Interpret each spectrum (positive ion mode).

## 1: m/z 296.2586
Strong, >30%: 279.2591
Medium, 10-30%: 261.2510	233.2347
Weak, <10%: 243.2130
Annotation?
Ion formula C18H34NO2+; adduct and structure open. This scan alone may not settle the call. Much of the strong signal is not assigned to this ion. Observed at 376 s.

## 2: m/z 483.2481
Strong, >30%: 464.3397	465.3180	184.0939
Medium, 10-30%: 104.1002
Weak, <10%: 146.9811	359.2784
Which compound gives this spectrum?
Tentative composition C23H41NaO7P+. Another ion of the same compound would help confirm this. Observed at 414 s.

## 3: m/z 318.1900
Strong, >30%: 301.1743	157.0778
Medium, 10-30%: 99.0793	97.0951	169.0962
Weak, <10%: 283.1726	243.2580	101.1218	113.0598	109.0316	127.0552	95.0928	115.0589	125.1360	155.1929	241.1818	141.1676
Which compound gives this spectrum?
Ion formula C15H28NO6+; adduct and structure open. This scan alone may not settle the call. Much of the strong signal is not assigned to this ion. Observed at 428 s.

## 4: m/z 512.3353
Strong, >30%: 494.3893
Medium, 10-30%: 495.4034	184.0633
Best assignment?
Ion formula C24H51NO8P+; adduct and structure open. This scan alone may not settle the call. Much of the strong signal is not assigned to this ion. Observed at 403 s.

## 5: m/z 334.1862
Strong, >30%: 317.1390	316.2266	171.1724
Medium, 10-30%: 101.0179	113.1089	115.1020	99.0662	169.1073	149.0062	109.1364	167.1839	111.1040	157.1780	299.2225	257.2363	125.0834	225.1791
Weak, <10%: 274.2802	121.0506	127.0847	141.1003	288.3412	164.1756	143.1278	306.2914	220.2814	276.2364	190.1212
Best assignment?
Ion formula C15H28NO7+; adduct and structure open. This scan alone may not settle the call. Observed at 381 s.

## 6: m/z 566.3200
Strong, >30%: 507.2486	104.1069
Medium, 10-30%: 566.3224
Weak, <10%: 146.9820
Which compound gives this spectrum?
Likely the lipid LPC 20:4 (C28H50NO7P, [M+Na]+). Observed at 405 s.
Peak assignments: 104.1069 = C5H14NO+ | 146.9820 = C2H5NaO4P+ | 507.2486 = C25H41NaO7P+ (C3H9N lost) | 566.3224 = C28H50NNaO7P+ (precursor)

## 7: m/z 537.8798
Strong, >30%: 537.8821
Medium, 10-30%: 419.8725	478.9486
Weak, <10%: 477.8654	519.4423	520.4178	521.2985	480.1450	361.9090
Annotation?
Reads as inorganic or metal-containing ion. Observed at 391 s.

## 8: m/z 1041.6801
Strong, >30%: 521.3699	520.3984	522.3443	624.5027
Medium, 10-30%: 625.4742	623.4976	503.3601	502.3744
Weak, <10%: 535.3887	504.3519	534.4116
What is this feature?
Tentative composition C52H101N2O14P2+. What was isolated is the M+2 isotope of that ion. Observed at 415 s.

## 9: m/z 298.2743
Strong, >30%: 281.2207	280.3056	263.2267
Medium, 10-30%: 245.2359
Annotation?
Ion formula C18H36NO2+; adduct and structure open. This scan alone may not settle the call. Much of the strong signal is not assigned to this ion. Observed at 405 s.

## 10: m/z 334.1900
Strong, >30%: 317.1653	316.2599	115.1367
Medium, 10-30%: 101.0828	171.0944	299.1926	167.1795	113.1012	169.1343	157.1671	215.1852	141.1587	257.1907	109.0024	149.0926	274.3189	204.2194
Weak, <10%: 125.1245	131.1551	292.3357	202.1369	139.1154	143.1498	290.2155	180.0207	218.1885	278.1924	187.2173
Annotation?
Low-mass fragments fit 169.1343 C9H17N2O+, 167.1795 C12H23+. Formula: undetermined. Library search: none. Observed at 423 s.

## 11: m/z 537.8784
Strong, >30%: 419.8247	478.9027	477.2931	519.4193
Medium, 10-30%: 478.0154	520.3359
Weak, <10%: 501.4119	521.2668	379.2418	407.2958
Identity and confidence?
Reads as inorganic or metal-containing ion. This scan alone may not settle the call. Observed at 426 s.

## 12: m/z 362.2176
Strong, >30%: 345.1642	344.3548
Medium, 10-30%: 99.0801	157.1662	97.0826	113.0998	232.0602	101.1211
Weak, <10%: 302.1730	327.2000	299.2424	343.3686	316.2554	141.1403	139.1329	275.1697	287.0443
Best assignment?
Ion formula C17H32NO7+; adduct and structure open. This scan alone may not settle the call. Observed at 378 s.

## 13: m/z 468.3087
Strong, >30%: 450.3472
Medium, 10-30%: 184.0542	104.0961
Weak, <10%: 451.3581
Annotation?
Ion formula C22H47NO7P+; adduct and structure open. This scan alone may not settle the call. Much of the strong signal is not assigned to this ion. Observed at 385 s.

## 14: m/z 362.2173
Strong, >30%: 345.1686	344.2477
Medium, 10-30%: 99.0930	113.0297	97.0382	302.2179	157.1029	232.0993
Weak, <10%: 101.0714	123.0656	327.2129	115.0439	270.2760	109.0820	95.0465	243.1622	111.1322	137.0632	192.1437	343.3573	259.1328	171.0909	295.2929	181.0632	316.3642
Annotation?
Ion formula C17H32NO7+; adduct and structure open. This scan alone may not settle the call. Observed at 421 s.

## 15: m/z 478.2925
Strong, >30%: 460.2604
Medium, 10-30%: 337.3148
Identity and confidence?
Ion formula C23H45NO7P+; adduct and structure open. Likely class: Glycerophospholipids. This scan alone may not settle the call. Observed at 433 s.
Peak assignments: 460.2604 = C23H41O7P+•

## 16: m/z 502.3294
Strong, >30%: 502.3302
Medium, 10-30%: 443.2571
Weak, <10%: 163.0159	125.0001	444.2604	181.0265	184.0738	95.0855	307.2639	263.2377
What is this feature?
Likely the lipid LPC O-18:4 (C26H48NO6P, [M+H]+). Observed at 413 s.
Peak assignments: 95.0855 = C7H11+ | 125.0001 = C2H6O4P+ | 163.0159 = C5H8O4P+ | 181.0265 = C5H10O5P+ | 184.0738 = C5H15NO4P+ | 263.2377 = C18H31O+ | 307.2639 = C20H35O2+ | 443.2571 = C23H40O6P+ (C3H9N lost) | 502.3302 = C26H49NO6P+ (precursor)

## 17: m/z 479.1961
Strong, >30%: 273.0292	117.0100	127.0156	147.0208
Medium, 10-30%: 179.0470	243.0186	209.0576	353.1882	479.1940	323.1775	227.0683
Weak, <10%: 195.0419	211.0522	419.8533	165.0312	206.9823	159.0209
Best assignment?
C21H37O8P2+; most likely C21H36O8P2 as [M+H]+. No structure assigned. Observed at 397 s.
Ranked candidates for C21H36O8P2 [M+H]+: COP(=O)(OC)OCC1(CO)COP(Oc2ccc(C(C)(C)C)cc2C(C)(C)C)OC1 (in silico), p=0.13 | none of these, p=0.87
Peak assignments: 127.0156 = C2H8O4P+ | 147.0208 = C5H8O3P+ | 159.0209 = C6H8O3P+ | 165.0312 = C5H10O4P+ | 179.0470 = C6H12O4P+ | 195.0419 = C6H12O5P+ | 206.9823 = C2H9O7P2+ | 209.0576 = C7H14O5P+ | 211.0522 = C10H12O3P+ | 243.0186 = C6H13O6P2+ | 273.0292 = C7H15O7P2+ | 323.1775 = C18H28O3P+ | 353.1882 = C19H30O4P+ | 479.1940 = C21H37O8P2+ (precursor)

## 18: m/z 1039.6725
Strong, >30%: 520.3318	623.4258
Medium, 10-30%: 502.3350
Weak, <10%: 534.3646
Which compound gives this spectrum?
Tentative composition C52H101N2O14P2+. This scan alone may not settle the call. Much of the strong signal is not assigned to this ion. Observed at 413 s.

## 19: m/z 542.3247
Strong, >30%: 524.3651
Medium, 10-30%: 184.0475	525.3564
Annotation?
Ion formula C28H49NO7P+; adduct and structure open. This scan alone may not settle the call. Much of the strong signal is not assigned to this ion. Observed at 370 s.

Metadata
MS platform: LTQ Velos ETD
Study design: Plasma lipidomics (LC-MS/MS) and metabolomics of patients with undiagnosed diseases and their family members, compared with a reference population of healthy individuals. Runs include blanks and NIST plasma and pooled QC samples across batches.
Run type: pooled QC
Method: LC-MS/MS lipidomics, positive mode
Dataset: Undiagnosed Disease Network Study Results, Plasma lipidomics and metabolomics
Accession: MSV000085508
